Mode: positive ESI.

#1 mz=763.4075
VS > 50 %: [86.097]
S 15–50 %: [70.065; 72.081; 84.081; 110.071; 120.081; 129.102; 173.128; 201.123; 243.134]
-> Low-mass fragments fit 173.128 C8H17N2O2+, 129.102 C6H13N2O+, 120.081 C8H10N+, 110.071 C5H8N3+, 86.097 C5H12N+, 84.081 C5H10N+, 72.081 C4H10N+, 70.065 C4H8N+. Commonly read as 120.081 (phenylalanine immonium), 110.071 (histidine immonium), 86.097 (leucine or isoleucine immonium), though other structures fit. No formula scored well. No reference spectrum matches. The spectrum may be mixed. tR 10.5 min. CE 30.

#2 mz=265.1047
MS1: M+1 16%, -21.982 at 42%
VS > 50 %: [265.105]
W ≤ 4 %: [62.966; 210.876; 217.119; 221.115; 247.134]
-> Ion formula probably C12H18NaO5+. tR 10.6 min. CE 30.

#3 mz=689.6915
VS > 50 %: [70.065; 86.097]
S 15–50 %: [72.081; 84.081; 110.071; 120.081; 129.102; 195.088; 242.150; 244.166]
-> Low-mass fragments fit 129.102 C6H13N2O+, 120.081 C8H10N+, 110.071 C5H8N3+, 86.097 C5H12N+, 84.081 C5H10N+, 72.081 C4H10N+, 70.065 C4H8N+. Commonly read as 120.081 (phenylalanine immonium), 110.071 (histidine immonium), 86.097 (leucine or isoleucine immonium), though other structures fit. Tentative formulas, best first: C45H89N2O2+ (54% of fragment height). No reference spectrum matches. The spectrum may be mixed. tR 10.5 min. CE 30.

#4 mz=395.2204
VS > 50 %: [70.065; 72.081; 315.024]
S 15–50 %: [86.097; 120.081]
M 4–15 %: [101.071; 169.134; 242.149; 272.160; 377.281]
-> Low-mass fragments fit 169.134 C9H17N2O+, 120.081 C8H10N+, 101.071 C4H9N2O+, 86.097 C5H12N+, 72.081 C4H10N+, 70.065 C4H8N+. Commonly read as 120.081 (phenylalanine immonium), 86.097 (leucine or isoleucine immonium), 70.065 (proline immonium), though other structures fit. No formula scored well. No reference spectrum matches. The spectrum may be mixed. tR 10.6 min. CE 30.

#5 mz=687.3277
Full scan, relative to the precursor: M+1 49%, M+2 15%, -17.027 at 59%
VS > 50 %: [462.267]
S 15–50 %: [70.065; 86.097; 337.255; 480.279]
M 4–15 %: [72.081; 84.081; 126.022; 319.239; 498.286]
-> Low-mass fragments fit 86.097 C5H12N+, 84.081 C5H10N+, 72.081 C4H10N+, 70.065 C4H8N+. Commonly read as 86.097 (leucine or isoleucine immonium), 70.065 (proline immonium), though other structures fit. No formula scored well. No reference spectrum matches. tR 10.7 min. CE 30.

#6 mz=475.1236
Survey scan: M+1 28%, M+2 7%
VS > 50 %: [271.060 [C15H11O5+]]
-> Tentatively Apigenin 7-O-(6''-O-acetylglucoside), CC(=O)OCC1OC(Oc2cc(O)c3c(=O)cc(-c4ccc(O)cc4)oc3c2)C(O)C(O)C1O or a related isomer (C23H22O11, [M+H]+). tR 10.7 min. CE 30.

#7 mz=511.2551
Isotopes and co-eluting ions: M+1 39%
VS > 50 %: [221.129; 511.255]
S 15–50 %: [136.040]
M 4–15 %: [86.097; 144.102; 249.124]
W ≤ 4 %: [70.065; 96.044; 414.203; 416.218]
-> Low-mass fragments fit 144.102 C7H14NO2+, 70.065 C4H8N+. Tentative formulas, best first: C27H35N4O6+ (77% of fragment height). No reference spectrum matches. tR 10.6 min. CE 30.

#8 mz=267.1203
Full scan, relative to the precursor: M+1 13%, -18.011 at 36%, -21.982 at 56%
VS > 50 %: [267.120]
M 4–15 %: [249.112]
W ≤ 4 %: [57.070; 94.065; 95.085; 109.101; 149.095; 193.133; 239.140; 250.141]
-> Ion formula C12H20NaO5+; adduct and structure open. Another ion of the same compound would help confirm this. tR 10.5 min. CE 30.

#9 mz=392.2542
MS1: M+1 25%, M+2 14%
VS > 50 %: [86.097 [C5H12N+]]
S 15–50 %: [199.181 [C11H23N2O+]; 227.176 [C12H23N2O2+]]
M 4–15 %: [120.081 [C8H10N+]; 149.023 [C8H5O3+]; 166.086 [C9H12NO2+]; 233.165 [C14H21N2O+]; 261.160 [C15H21N2O2+]; 279.170 [C15H23N2O3+]]
W ≤ 4 %: [150.027]
-> Tentatively Leu-Leu-Phe, CC(C)CC(N)C(=O)NC(CC(C)C)C(=O)NC(Cc1ccccc1)C(=O)O or a related isomer (C21H33N3O4, [M+H]+). tR 10.6 min. CE 30.
Chance of each structure for C21H33N3O4 [M+H]+: Leu-Leu-Phe, CC(C)CC(N)C(=O)NC(CC(C)C)C(=O)NC(Cc1ccccc1)C(=O)O: 0.19 | Ile-Leu-Phe, CCC(C)C(N)C(=O)NC(CC(C)C)C(=O)NC(Cc1ccccc1)C(=O)O: 0.05 | Leu-Ile-Phe, CCC(C)C(NC(=O)C(N)CC(C)C)C(=O)NC(Cc1ccccc1)C(=O)O: 0.05 | Ile-Ile-Phe, CCC(C)C(N)C(=O)NC(C(=O)NC(Cc1ccccc1)C(=O)O)C(C)CC: 0.04 | other: 0.67

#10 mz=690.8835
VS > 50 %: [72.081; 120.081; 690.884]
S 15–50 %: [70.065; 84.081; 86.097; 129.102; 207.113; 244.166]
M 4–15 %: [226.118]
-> Low-mass fragments fit 129.102 C6H13N2O+, 120.081 C8H10N+, 86.097 C5H12N+, 84.081 C5H10N+, 72.081 C4H10N+, 70.065 C4H8N+. Commonly read as 120.081 (phenylalanine immonium), 86.097 (leucine or isoleucine immonium), 84.081 (lysine or pipecolate immonium), though other structures fit. No formula scored well. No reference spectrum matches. The spectrum may be mixed. tR 10.5 min. CE 30.

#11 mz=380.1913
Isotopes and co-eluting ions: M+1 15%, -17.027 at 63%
VS > 50 %: [87.044 [C4H7O2+]]
M 4–15 %: [105.055 [C4H9O3+]; 173.081 [C8H13O4+]]
-> Ion formula probably C16H30NO9+. tR 10.6 min. CE 30.

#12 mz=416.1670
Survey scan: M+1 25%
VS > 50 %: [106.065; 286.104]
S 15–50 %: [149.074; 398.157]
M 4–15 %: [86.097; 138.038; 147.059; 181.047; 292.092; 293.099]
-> Neutral losses: H2O to 398.157. Tentative formulas, best first: C18H30N3O4S2+ (95% of fragment height). If right, neutral C18H29N3O4S2, [M+H]+. If C18H30N3O4S2+: assigned ions: 398.157 C18H28N3O3S2+, 293.099 C11H21N2O3S2+, 286.104 C12H20N3OS2+, 181.047 C5H13N2OS2+, 149.074 C5H13N2OS+, 147.059 C5H11N2OS+, 138.038 C7H8NS+, 106.065 C7H8N+, 86.097 C5H12N+. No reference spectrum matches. tR 10.6 min. CE 30.

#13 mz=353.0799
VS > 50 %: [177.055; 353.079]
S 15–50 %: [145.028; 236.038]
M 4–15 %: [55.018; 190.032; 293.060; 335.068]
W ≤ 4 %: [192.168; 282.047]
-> Tentative formulas, best first: C15H17N2O6S+ (73% of fragment height). If right, neutral C15H16N2O6S, [M+H]+. If C15H17N2O6S+: assigned ions: 293.060 C13H13N2O4S+, 236.038 C11H10NO3S+, 190.032 C10H8NOS+, 177.055 C10H9O3+, 145.028 C9H5O2+, 55.018 C3H3O+. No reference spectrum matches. The spectrum may be mixed. tR 10.7 min. CE 30.

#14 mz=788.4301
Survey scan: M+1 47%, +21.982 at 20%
VS > 50 %: [86.097 [C5H12N+]; 517.277]
S 15–50 %: [70.065 [C4H8N+]; 101.071 [C4H9N2O+]; 169.134 [C9H17N2O+]; 242.150 [C11H20N3O3+]; 272.161 [C12H22N3O4+]; 419.229; 489.283; 788.431 [C37H58N9O10+ precursor]]
-> C37H58N9O10+; most likely C37H57N9O10 as [M+H]+. No structure assigned. tR 10.6 min. CE 30.

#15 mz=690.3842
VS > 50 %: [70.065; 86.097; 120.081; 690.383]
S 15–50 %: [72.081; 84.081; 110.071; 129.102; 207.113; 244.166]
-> Low-mass fragments fit 129.102 C6H13N2O+, 120.081 C8H10N+, 110.071 C5H8N3+, 86.097 C5H12N+, 84.081 C5H10N+, 72.081 C4H10N+, 70.065 C4H8N+. Commonly read as 120.081 (phenylalanine immonium), 110.071 (histidine immonium), 86.097 (leucine or isoleucine immonium), though other structures fit. No formula scored well. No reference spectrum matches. The spectrum may be mixed. tR 10.4 min. CE 30.

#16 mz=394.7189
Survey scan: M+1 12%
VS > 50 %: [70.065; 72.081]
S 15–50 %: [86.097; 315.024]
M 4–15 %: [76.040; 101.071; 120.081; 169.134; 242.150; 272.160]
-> Low-mass fragments fit 169.134 C9H17N2O+, 120.081 C8H10N+, 101.071 C4H9N2O+, 86.097 C5H12N+, 76.040 C2H6NO2+, 72.081 C4H10N+, 70.065 C4H8N+. Commonly read as 86.097 (leucine or isoleucine immonium), 70.065 (proline immonium), though other structures fit. No formula scored well. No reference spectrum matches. tR 10.6 min. CE 30.

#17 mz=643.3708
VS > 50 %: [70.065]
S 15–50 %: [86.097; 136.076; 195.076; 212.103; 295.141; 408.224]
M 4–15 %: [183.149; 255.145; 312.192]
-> Low-mass fragments fit 136.076 C8H10NO+, 86.097 C5H12N+, 70.065 C4H8N+. Commonly read as 136.076 (tyrosine immonium), 86.097 (leucine or isoleucine immonium), 70.065 (proline immonium), though other structures fit. No formula scored well. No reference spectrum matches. The spectrum may be mixed. tR 10.6 min. CE 30.

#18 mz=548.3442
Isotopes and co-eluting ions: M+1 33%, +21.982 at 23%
VS > 50 %: [72.081 [C4H10N+]; 185.165 [C10H21N2O+]; 213.160 [C11H21N2O2+]; 312.228 [C16H30N3O3+]]
S 15–50 %: [86.097 [C5H12N+]; 120.081 [C8H10N+]; 219.150 [C13H19N2O+]; 237.124 [C12H17N2O3+]; 247.144 [C14H19N2O2+]; 336.192 [C17H26N3O4+]]
-> C28H46N5O6+; most likely C28H45N5O6 as [M+H]+. No structure assigned. tR 10.5 min. CE 30.

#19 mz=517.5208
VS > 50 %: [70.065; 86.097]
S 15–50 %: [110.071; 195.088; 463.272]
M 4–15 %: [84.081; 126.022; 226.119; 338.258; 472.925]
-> Low-mass fragments fit 110.071 C5H8N3+, 86.097 C5H12N+, 84.081 C5H10N+, 70.065 C4H8N+. Commonly read as 110.071 (histidine immonium), 86.097 (leucine or isoleucine immonium), 70.065 (proline immonium), though other structures fit. No formula scored well. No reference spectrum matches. The spectrum may be mixed. tR 10.4 min. CE 30.

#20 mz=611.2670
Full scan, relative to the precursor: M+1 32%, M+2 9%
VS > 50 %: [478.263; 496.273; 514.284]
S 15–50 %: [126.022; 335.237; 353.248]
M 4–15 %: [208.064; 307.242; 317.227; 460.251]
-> C26H47N2O10S2+; most likely C26H43NO10S2 as [M+NH4]+. No structure assigned. tR 10.6 min. CE 30.

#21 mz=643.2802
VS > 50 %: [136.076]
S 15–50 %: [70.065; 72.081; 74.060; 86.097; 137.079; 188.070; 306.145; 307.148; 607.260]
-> C31H40N5O10+; most likely C31H39N5O10 as [M+H]+. No structure assigned. What was isolated is the M+1 isotope of that ion. The spectrum may be mixed. tR 10.5 min. CE 30.

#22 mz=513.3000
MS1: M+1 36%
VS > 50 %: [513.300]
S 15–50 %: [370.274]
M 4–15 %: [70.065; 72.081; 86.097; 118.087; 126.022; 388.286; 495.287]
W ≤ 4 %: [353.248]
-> Low-mass fragments fit 118.087 C5H12NO2+, 86.097 C5H12N+, 72.081 C4H10N+, 70.065 C4H8N+. Commonly read as 86.097 (leucine or isoleucine immonium), 70.065 (proline immonium), though other structures fit. No formula scored well. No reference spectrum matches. tR 10.7 min. CE 30.

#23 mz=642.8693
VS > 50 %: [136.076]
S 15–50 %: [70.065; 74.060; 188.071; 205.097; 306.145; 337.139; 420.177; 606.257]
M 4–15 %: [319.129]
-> Low-mass fragments fit 136.076 C8H10NO+, 74.060 C3H8NO+, 70.065 C4H8N+. Commonly read as 136.076 (tyrosine immonium), 70.065 (proline immonium), though other structures fit. No formula scored well. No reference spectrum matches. The spectrum may be mixed. tR 10.5 min. CE 30.

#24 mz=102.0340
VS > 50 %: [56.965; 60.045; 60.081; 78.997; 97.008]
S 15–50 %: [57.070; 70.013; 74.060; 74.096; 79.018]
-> No formula scored well. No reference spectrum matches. The spectrum may be mixed. tR 10.6 min. CE 30.

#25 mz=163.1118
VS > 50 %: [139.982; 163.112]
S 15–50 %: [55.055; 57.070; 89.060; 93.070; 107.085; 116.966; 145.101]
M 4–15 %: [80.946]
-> Ion formula C11H15O+; adduct and structure open. The spectrum may be mixed. tR 10.5 min. CE 30.

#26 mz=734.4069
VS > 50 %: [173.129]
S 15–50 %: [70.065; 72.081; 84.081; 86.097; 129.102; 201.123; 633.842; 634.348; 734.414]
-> Low-mass fragments fit 173.129 C8H17N2O2+, 129.102 C6H13N2O+, 86.097 C5H12N+, 84.081 C5H10N+, 72.081 C4H10N+, 70.065 C4H8N+. Commonly read as 86.097 (leucine or isoleucine immonium), 84.081 (lysine or pipecolate immonium), 70.065 (proline immonium), though other structures fit. No formula scored well. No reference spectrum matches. The spectrum may be mixed. tR 10.7 min. CE 30.

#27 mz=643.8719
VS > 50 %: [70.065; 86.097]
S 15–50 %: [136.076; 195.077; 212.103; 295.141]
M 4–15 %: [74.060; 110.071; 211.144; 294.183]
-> Low-mass fragments fit 136.076 C8H10NO+, 110.071 C5H8N3+, 86.097 C5H12N+, 74.060 C3H8NO+, 70.065 C4H8N+. Commonly read as 136.076 (tyrosine immonium), 86.097 (leucine or isoleucine immonium), 70.065 (proline immonium), though other structures fit. No formula scored well. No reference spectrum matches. The spectrum may be mixed. tR 10.6 min. CE 30.

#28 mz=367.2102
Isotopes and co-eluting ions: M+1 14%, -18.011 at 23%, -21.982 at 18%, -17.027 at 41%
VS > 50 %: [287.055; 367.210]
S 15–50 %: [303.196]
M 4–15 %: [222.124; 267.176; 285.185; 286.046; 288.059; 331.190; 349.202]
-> Ion formula probably C18H32NaO6+. Another ion of the same compound would help confirm this. tR 10.7 min. CE 30.

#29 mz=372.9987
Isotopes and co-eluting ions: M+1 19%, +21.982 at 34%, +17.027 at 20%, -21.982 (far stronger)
VS > 50 %: [293.042 [C15H10NaO5+]]
S 15–50 %: [372.999 [C15H10NaO8S+ precursor]]
M 4–15 %: [84.081; 86.097]
-> C15H10NaO8S+; most likely C15H10O8S as [M+Na]+. No structure assigned. Another ion of the same compound would help confirm this. tR 10.5 min. CE 30.

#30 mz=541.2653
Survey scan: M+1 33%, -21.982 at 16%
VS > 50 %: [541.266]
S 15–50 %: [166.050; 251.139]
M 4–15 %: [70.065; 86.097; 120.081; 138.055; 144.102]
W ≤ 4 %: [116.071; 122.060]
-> Low-mass fragments fit 144.102 C7H14NO2+, 138.055 C7H8NO2+, 122.060 C7H8NO+, 120.081 C8H10N+, 116.071 C5H10NO2+, 86.097 C5H12N+, 70.065 C4H8N+. Commonly read as 86.097 (leucine or isoleucine immonium), 70.065 (proline immonium), though other structures fit. Tentative formulas, best first: C28H37N4O7+ (97% of fragment height). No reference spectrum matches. tR 10.6 min. CE 30.

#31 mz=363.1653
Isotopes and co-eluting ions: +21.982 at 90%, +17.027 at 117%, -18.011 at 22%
VS > 50 %: [87.044 [C4H7O2+]]
M 4–15 %: [105.055 [C4H9O3+]; 107.967; 291.195]
W ≤ 4 %: [86.097; 119.085; 273.186]
-> C16H27O9+; most likely C16H26O9 as [M+H]+. No structure assigned. tR 10.6 min. CE 30.
Chance of each structure: CC(O)CC(=O)OC(C)CC(=O)OC(C)CC(=O)OC(C)CC(=O)O as [M+H]+: 0.48 | CC(O)CC(=O)OCC(O)C(COC(=O)CC(C)O)OC(=O)CC(C)O as [M+H-H2O]+: 0.04 | CC(O)CC(=O)OCC(OC(=O)CC(C)O)C(CO)OC(=O)CC(C)O as [M+H-H2O]+: 0.03 | other: 0.45

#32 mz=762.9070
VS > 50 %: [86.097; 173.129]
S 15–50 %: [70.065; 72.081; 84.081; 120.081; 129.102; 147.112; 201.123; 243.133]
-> Low-mass fragments fit 173.129 C8H17N2O2+, 129.102 C6H13N2O+, 120.081 C8H10N+, 86.097 C5H12N+, 84.081 C5H10N+, 72.081 C4H10N+, 70.065 C4H8N+. Commonly read as 120.081 (phenylalanine immonium), 86.097 (leucine or isoleucine immonium), 84.081 (lysine or pipecolate immonium), though other structures fit. No formula scored well. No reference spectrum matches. The spectrum may be mixed. tR 10.5 min. CE 30.

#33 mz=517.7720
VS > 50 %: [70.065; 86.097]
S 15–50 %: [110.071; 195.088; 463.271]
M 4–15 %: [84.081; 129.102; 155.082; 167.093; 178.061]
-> Low-mass fragments fit 167.093 C7H11N4O+, 155.082 C7H11N2O2+, 129.102 C6H13N2O+, 110.071 C5H8N3+, 86.097 C5H12N+, 84.081 C5H10N+, 70.065 C4H8N+. Commonly read as 110.071 (histidine immonium), 86.097 (leucine or isoleucine immonium), 70.065 (proline immonium), though other structures fit. No formula scored well. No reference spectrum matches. The spectrum may be mixed. tR 10.4 min. CE 30.

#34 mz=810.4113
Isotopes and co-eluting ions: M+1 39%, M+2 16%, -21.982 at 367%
VS > 50 %: [810.412 [C37H57N9NaO10+ precursor]]
S 15–50 %: [364.195; 511.264]
M 4–15 %: [70.065 [C4H8N+]; 86.097 [C5H12N+]; 392.190; 654.323; 707.391; 753.391]
W ≤ 4 %: [90.043]
-> C37H57N9NaO10+; most likely C37H57N9O10 as [M+Na]+. No structure assigned. Another ion of the same compound would help confirm this. tR 10.6 min. CE 30.

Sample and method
Instrument: Thermo Q Exactive Orbitrap
Study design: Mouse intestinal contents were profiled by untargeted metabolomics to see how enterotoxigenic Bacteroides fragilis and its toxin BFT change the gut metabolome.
Run type: pooled QC
Sample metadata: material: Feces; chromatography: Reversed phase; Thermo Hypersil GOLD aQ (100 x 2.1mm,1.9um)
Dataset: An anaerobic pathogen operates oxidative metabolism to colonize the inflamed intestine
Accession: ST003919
